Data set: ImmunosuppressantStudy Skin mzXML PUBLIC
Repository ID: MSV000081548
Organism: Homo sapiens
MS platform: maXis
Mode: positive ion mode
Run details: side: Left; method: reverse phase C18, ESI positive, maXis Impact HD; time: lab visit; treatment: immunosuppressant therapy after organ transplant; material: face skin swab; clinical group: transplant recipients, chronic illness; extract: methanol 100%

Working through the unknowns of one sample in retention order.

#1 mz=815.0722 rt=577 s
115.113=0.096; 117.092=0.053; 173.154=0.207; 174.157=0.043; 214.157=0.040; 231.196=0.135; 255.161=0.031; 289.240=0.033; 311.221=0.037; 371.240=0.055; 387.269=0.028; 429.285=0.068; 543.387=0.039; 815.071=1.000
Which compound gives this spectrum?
Small ions: 173.154 C10H21O2+, 115.113 C7H15O+.

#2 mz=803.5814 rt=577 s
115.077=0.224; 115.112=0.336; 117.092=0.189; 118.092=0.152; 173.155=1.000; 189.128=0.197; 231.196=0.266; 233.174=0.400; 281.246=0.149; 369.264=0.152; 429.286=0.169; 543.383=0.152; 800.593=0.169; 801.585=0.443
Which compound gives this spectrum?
Small ions: 117.092 C6H13O2+.

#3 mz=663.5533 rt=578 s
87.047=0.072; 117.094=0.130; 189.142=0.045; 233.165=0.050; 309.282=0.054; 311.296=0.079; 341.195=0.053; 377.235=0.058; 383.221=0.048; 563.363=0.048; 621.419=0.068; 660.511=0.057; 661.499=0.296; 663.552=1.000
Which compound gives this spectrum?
Best ion formula, uncertain: C41H75O6+. This scan alone may not settle the call.

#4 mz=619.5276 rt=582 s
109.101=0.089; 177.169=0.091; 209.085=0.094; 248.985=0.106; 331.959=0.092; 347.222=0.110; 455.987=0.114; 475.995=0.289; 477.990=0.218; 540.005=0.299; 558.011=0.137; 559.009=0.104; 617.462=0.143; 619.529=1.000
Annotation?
Small ions: 109.101 C8H13+.

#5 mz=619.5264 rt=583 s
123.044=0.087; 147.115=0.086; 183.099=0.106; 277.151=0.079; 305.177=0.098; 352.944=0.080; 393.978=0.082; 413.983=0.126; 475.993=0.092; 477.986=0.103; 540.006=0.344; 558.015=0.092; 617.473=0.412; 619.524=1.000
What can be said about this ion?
Not annotated.

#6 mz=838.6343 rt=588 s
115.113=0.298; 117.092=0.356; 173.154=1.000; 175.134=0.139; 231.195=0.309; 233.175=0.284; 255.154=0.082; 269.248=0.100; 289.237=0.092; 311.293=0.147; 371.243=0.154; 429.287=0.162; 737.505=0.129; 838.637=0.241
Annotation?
Small ions: 117.092 C6H13O2+.
